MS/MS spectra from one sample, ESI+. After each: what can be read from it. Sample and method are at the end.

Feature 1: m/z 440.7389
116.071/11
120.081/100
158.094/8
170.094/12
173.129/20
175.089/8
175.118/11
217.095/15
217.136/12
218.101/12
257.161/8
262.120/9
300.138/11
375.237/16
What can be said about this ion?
Small ions: 173.129 C8H17N2O2+, 120.081 C8H10N+, 116.071 C5H10NO2+. Possible markers: 120.081 (phenylalanine immonium). Eluted at 212 s.

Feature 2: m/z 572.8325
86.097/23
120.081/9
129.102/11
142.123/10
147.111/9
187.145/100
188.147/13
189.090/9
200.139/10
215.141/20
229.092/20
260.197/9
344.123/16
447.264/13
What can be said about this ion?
Small ions: 142.123 C8H16NO+, 129.102 C6H13N2O+, 120.081 C8H10N+. Eluted at 213 s.

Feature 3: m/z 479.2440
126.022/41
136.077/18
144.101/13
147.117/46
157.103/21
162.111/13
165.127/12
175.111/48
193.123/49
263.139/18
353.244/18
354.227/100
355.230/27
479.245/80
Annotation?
Small ions: 147.117 C11H15+. Eluted at 218 s.

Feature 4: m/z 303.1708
105.069/5
109.064/4 [C7H9O+]
120.081/11 [C8H10N+]
121.089/7
124.076/21 [C7H10NO+]
136.119/5
138.093/20
162.090/10
180.103/100 [C10H14NO2+]
181.103/7
What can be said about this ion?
Ion formula probably C17H23N2O3+. Confidence 0.53. Eluted at 221 s.

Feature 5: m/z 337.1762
124.076/11 [C7H10NO+]
136.077/33 [C8H10NO+]
137.079/4
164.071/100 [C9H10NO2+]
165.073/9
182.082/19 [C9H12NO3+]
255.066/5
What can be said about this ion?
Ion formula probably C17H25N2O5+. Confidence 0.54. Eluted at 222 s.

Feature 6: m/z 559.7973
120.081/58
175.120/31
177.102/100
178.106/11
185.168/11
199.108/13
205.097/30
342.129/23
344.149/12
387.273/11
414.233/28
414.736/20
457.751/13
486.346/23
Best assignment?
Small ions: 120.081 C8H10N+. Possible markers: 120.081 (phenylalanine immonium). Eluted at 223 s.

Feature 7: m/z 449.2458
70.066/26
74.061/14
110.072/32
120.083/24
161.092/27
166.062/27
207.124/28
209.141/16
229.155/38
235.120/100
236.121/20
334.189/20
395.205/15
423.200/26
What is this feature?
Probably not a sample metabolite as such: magnesium adduct ion, MgC17H37N4O8+. Confidence 0.81. Eluted at 225 s.

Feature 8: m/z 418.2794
85.028/16 [C4H5O2+]
120.080/15 [C8H10N+]
124.076/9 [C7H10NO+]
141.126/11
175.148/14 [C13H19+]
180.102/100 [C10H14NO2+]
181.104/14
193.158/26 [C13H21O+]
221.154/20 [C14H21O2+]
239.162/9
303.169/11
400.275/13
416.266/10
418.280/29 [precursor]
Annotation?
Tentatively the lipid CAR 14:1;O3 (C21H39NO7, [M+H]+). This scan alone may not settle the call. Confidence 0.65. Eluted at 227 s.

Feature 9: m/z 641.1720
167.070/29 [C9H11O3+]
181.050/100 [C9H9O4+]
182.053/13
209.081/25 [C11H13O4+]
210.085/4
What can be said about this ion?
Ion formula probably C28H33O17+. Confidence 0.67. Eluted at 230 s.

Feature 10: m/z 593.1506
104.054/7
136.075/8
137.060/37 [C8H9O2+]
151.040/8 [C8H7O3+]
155.086/9 [C12H11+]
166.089/6
179.071/31 [C10H11O3+]
181.050/100 [C9H9O4+]
182.053/21
183.151/7
229.157/7
243.170/7
343.164/28
591.320/7
What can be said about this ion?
Ion formula probably C27H29O15+. This scan alone may not settle the call. Confidence 0.82. Eluted at 230 s.

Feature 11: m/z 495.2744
85.029/26 [C4H5O2+]
126.022/52 [C2H8NO3S+]
144.102/13 [C7H14NO2+]
163.149/27 [C12H19+]
181.158/23 [C12H21O+]
227.164/12 [C13H23O3+]
245.176/10 [C13H25O4+]
283.190/15 [C16H27O4+]
316.159/14 [C15H26NO4S+]
334.168/14 [C15H28NO5S+]
369.277/13
370.260/81 [C20H36NO5+]
371.266/19
495.275/100 [precursor]
Best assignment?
Likely formula C22H42N2O8S ([M+H]+, ion C22H43N2O8S+). Confidence 0.86. Eluted at 240 s.
Structure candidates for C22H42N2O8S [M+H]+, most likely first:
- C[N+](C)(C)CC(CC(=O)[O-])OC(=O)CCCCCCCCCCCC(=O)NCCS(=O)(=O)O (in silico), p=0.21
- something else, p=0.79

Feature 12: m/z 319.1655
106.065/5 [C7H8N+]
120.082/4 [C8H10N+]
132.082/5 [C9H10N+]
134.061/12 [C8H8NO+]
135.068/7
148.076/100 [C9H10NO+]
149.080/17
166.087/71 [C9H12NO2+]
176.071/21 [C10H10NO2+]
177.075/4
194.082/49 [C10H12NO3+]
231.152/4
259.143/7
273.159/4
Annotation?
Likely formula C17H22N2O4 ([M+H]+, ion C17H23N2O4+). Confidence 0.88. Eluted at 240 s.

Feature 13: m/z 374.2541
85.030/14
95.087/13
107.085/15
109.100/13
113.096/11 [C7H13O+]
127.113/32 [C8H15O+]
135.117/73 [C10H15+]
144.102/23 [C7H14NO2+]
153.125/20
171.138/20 [C10H19O2+]
213.076/17
297.169/25
302.142/13
374.254/100 [precursor]
Which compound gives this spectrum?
Likely formula C19H35NO6 ([M+H]+, ion C19H36NO6+). Confidence 0.77. Eluted at 242 s.
Structure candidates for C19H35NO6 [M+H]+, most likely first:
- CCCCCC(O)C1CCC(CC(=O)OC(CC(=O)[O-])C[N+](C)(C)C)O1 (in silico), p=0.12
- something else, p=0.88

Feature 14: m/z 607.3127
136.075/7 [C8H10NO+]
171.113/5 [C8H15N2O2+]
217.120/5
255.064/13 [C13H9N3O3+•]
325.111/8
330.156/8 [C15H24NO7+]
358.152/21 [C19H22N2O5+•]
359.160/100 [C19H23N2O5+]
360.165/22
464.215/14
465.223/14
482.229/18 [C26H32N3O6+]
483.226/8
590.310/5
Annotation?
Likely formula C33H42N4O7 ([M+H]+, ion C33H43N4O7+). Likely class: Tetrapyrroles and derivatives. Confidence 0.88. Eluted at 244 s.

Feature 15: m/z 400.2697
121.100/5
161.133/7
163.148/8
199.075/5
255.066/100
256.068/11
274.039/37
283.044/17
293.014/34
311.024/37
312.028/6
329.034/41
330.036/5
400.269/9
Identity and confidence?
Ion formula C21H38NO6+; adduct and structure open. This scan alone may not settle the call. Much of the strong signal is not assigned to this ion. Eluted at 245 s.

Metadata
Organism: Acinonyx jubatus
Acquired on: maXis
Preparation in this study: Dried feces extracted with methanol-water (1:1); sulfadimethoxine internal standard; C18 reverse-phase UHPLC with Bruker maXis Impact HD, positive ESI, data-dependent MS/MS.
This injection: material: feces; method: C18 positive ESI maXis; health: healthy; time: DAY 60
Project: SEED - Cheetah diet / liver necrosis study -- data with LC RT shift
